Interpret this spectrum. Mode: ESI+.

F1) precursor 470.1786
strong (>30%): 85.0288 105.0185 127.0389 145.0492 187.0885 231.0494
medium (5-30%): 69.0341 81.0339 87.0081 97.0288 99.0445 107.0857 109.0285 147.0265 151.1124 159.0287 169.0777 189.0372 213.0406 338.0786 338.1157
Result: Small ions: 151.1124 C10H15O+, 109.0285 C6H5O2+, 107.0857 C8H11+, 105.0185 C3H5O4+, 99.0445 C5H7O2+, 97.0288 C5H5O2+, 87.0081 C3H3O3+, 85.0288 C4H5O2+, 81.0339 C5H5O+, 69.0341 C4H5O+. Formula candidates: C18H33NO11P+ (97% of fragment height). tR 5.4 min.

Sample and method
Species: Anthurium andraeanum
Mass spectrometer: Orbitrap Fusion
Study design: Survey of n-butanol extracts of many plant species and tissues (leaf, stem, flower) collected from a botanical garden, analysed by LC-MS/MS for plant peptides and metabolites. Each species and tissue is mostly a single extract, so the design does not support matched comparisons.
Setting: botanical garden, adult live plants
Material: flower
Dataset: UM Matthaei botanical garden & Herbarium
